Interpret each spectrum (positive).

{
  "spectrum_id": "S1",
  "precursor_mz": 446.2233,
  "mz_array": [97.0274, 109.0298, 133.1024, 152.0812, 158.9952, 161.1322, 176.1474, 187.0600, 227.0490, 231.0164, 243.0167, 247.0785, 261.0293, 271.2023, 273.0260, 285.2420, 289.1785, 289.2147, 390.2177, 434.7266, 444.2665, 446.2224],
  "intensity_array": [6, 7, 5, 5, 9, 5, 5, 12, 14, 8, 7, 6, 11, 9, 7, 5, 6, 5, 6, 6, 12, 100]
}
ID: Fragments with one fitting formula: 161.1322 C12H17+. No formula scored well. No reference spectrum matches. Elutes at 6.5 min.

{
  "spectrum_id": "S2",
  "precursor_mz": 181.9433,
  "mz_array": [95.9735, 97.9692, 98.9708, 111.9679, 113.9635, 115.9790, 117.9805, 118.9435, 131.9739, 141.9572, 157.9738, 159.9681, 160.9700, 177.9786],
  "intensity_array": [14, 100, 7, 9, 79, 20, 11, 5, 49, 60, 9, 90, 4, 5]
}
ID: Reads as inorganic or metal-containing ion. (p = 0.80). Elutes at 15.0 min.

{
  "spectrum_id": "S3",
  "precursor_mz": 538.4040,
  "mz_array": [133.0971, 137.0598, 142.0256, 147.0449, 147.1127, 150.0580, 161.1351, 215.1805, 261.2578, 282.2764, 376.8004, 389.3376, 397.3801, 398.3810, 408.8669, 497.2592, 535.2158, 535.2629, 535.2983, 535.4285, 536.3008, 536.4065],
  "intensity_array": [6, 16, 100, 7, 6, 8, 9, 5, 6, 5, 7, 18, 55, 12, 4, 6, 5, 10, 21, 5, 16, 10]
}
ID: [M+H]+ of C31H56NO4P; a weak lead is CCC(CCC(C)C1CCC2C3CC=C4CC(OP(=O)(O)OCCN)CCC4(C)C3CCC12C)C(C)C or something close to it. This scan alone may not settle the call. (p = 0.53). Elutes at 10.1 min.
Structure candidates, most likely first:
CCC(CCC(C)C1CCC2C3CC=C4CC(OP(=O)(O)OCCN)CCC4(C)C3CCC12C)C(C)C as [M+H]+, p=12%
C=COP(=O)(OCC)OC1CCC2(C)C(=CCC3C2CCC2(C)C(C(C)CCCC(C)C)CCC32)C1 as [M+NH4]+, p=4%
none of these, p=84%
Peak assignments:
142.0256 = C2H9NO4P+
261.2578 = C19H33+
282.2764 = C18H36NO+
397.3801 = C29H49+

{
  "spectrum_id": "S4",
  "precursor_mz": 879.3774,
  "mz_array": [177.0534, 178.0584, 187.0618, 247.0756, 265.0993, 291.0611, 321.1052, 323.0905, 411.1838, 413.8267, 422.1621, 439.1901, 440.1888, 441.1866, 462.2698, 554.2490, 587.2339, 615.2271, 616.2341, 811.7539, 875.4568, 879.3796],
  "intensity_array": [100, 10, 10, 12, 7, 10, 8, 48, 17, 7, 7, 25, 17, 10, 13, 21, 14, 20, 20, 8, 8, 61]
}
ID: Best ion formula, uncertain: C48H55N4O12+. This scan alone may not settle the call. (p = 0.72). Elutes at 4.6 min.
Peak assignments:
177.0534 = C10H9O3+
879.3796 = C48H55N4O12+ (precursor)

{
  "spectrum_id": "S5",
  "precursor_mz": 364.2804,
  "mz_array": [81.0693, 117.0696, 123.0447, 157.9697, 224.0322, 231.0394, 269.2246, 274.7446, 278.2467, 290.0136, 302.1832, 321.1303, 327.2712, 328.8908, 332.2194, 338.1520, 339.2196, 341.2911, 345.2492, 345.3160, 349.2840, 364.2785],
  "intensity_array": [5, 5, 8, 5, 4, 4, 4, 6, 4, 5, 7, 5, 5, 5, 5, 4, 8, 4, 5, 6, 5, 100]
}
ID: Ion formula C20H39NNaO3+; adduct and structure open. Another ion of the same compound would help confirm this. Elutes at 8.4 min.

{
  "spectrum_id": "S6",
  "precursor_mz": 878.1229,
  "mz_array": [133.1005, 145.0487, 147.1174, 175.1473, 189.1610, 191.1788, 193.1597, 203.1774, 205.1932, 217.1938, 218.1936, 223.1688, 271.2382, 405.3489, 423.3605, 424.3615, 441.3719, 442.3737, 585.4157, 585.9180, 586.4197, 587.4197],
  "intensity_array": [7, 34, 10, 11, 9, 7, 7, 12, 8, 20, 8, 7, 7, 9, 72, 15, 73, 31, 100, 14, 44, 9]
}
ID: Fragments with one fitting formula: 133.1005 C10H13+. No formula scored well. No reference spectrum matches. Elutes at 9.4 min.

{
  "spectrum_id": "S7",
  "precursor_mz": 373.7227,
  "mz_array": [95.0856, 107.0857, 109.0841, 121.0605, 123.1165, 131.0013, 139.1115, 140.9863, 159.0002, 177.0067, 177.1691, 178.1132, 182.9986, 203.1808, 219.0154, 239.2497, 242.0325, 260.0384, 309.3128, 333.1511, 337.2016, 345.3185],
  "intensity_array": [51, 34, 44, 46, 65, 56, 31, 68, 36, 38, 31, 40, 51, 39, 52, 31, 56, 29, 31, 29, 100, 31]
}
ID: Fragments with one fitting formula: 123.1165 C9H15+, 107.0857 C8H11+, 95.0856 C7H11+. No formula scored well. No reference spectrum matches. Elutes at 9.4 min.

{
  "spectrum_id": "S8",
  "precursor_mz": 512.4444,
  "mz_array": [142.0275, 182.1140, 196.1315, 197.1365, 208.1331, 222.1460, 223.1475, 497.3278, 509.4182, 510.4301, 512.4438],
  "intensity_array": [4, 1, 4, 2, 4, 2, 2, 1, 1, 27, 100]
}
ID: Ranked ion formulas (unconfirmed): C34H58NO2+ (score 0.76, explains 64%). The first would be C34H57NO2 as [M+H]+. Under C34H58NO2+: assigned ions: 223.1475 C17H19+, 222.1460 C13H20NO2+, 208.1331 C12H18NO2+, 196.1315 C11H18NO2+. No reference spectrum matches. Elutes at 10.0 min.

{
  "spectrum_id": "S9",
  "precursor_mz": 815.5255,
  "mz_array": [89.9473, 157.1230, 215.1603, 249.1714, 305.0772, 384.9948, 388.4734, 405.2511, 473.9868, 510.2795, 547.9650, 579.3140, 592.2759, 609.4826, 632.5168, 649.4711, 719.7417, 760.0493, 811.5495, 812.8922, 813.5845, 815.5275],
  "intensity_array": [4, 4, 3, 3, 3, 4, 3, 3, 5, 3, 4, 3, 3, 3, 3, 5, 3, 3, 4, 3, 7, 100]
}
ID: Best ion formula, uncertain: C46H81KO7P+. Another ion of the same compound would help confirm this. Elutes at 12.7 min.

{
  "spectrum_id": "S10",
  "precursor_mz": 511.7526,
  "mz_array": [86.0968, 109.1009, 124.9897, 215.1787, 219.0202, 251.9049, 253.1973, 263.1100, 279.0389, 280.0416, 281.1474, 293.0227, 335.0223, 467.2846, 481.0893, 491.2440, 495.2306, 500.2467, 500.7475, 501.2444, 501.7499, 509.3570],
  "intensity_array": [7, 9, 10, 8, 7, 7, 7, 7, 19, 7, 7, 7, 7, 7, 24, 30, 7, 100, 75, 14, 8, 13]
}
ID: Fragments with one fitting formula: 109.1009 C8H13+, 86.0968 C5H12N+. No formula scored well. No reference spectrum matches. Elutes at 5.9 min.

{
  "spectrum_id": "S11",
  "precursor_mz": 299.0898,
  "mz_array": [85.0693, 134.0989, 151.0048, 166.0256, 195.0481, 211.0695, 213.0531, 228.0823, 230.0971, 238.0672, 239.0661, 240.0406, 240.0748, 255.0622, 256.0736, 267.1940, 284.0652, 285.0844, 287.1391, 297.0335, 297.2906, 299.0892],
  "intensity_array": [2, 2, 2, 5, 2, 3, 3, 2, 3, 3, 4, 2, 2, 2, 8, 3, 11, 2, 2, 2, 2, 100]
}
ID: Best ion formula, uncertain: C17H15O5+. Elutes at 5.1 min.

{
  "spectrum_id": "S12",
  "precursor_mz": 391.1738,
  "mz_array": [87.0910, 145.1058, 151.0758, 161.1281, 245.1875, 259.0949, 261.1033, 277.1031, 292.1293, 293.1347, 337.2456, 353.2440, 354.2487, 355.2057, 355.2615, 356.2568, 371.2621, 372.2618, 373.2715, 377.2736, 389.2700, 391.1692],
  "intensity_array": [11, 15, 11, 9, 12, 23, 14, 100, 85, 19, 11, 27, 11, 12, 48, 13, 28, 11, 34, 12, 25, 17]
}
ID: Best ion formula, uncertain: C21H27O7+. Some main peaks are unassigned, so the spectrum may be mixed. Elutes at 5.1 min.

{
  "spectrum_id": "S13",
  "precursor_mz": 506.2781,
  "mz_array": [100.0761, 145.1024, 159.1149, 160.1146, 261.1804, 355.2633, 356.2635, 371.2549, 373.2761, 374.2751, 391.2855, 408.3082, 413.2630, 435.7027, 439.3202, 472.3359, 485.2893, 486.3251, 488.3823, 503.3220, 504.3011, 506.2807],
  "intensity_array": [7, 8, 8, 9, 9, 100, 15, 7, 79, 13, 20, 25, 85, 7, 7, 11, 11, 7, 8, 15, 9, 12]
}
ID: Best ion formula, uncertain: C24H44NO8S+. Another ion of the same compound would help confirm this. (p = 0.71). Elutes at 4.9 min.
Peak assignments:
145.1024 = C8H17S+
159.1149 = C12H15+
160.1146 = C8H18NS+
355.2633 = C21H39O2S+
373.2761 = C21H41O3S+
391.2855 = C21H43O4S+
408.3082 = C24H42NO4+ (H2O4S lost)
506.2807 = C24H44NO8S+ (precursor)

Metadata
Organism: Mus musculus
MS platform: maXis
Preparation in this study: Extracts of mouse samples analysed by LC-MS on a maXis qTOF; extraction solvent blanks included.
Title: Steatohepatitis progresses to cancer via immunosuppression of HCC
Keywords: HCC, NAFLD, NASH
Accession: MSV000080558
